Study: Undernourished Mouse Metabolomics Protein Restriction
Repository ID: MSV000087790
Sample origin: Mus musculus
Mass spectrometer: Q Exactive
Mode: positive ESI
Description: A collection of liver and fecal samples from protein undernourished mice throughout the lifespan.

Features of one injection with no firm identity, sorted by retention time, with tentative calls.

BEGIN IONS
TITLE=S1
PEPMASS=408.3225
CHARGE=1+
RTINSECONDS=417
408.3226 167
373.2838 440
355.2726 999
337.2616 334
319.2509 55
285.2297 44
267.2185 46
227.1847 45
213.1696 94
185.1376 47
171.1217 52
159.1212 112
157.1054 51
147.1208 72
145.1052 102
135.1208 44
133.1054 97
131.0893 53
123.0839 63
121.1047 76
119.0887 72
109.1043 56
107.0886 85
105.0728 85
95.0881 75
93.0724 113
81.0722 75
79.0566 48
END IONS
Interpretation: Formula candidates: C23H42N3O3+ (35% of fragment height). Precursor loses H2O + NH3 to 373.2838.

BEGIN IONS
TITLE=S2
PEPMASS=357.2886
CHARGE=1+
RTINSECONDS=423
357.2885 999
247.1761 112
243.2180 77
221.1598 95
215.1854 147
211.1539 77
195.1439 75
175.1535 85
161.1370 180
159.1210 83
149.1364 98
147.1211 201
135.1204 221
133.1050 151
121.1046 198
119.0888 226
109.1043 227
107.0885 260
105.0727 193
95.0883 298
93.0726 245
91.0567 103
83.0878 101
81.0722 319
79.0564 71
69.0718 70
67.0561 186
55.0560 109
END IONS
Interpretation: No annotation.

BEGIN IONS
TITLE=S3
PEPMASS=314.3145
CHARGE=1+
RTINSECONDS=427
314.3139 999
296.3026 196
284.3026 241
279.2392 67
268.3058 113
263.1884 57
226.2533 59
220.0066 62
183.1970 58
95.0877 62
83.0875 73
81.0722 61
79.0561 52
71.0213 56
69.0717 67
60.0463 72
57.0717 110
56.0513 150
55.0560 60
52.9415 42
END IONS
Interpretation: Precursor loses H2O to 296.3026, CH2O to 284.3026.

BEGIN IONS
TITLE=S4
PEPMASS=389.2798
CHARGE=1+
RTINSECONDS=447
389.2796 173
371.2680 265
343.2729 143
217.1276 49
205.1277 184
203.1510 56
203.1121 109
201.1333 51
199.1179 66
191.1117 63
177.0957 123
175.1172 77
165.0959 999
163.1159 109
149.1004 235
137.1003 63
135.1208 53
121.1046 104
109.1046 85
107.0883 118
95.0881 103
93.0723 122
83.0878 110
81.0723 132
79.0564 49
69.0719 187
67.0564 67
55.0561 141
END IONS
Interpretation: Precursor loses H2O to 371.2680, CH2O2 to 343.2729.

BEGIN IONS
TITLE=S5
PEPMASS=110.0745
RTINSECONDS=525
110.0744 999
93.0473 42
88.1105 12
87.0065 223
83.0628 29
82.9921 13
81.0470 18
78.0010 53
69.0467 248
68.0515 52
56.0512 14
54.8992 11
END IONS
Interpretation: Precursor loses NH3 to 93.0473, HCN to 83.0628.

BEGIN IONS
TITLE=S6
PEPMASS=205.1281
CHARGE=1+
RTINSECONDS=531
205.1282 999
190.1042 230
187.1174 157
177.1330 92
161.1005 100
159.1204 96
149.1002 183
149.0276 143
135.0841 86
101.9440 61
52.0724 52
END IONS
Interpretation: Precursor loses H2O to 187.1174, CO to 177.1330.

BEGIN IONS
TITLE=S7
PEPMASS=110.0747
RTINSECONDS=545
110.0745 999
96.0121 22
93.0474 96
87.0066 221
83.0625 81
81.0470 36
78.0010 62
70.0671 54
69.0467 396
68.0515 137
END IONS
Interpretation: Precursor loses NH3 to 93.0474, HCN to 83.0625.

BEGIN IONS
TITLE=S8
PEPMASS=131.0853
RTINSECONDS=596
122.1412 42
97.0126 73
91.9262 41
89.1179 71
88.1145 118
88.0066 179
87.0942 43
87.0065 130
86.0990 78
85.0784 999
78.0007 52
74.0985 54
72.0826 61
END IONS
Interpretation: Best ion formula, uncertain: C10H11+. Possibly formed in the source.

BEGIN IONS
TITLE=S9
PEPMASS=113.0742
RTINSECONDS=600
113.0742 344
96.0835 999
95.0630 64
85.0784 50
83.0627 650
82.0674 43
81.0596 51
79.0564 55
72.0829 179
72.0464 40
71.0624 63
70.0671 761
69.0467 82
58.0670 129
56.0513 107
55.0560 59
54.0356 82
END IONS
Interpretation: Precursor loses CH2O to 83.0627, HNCO to 70.0671.
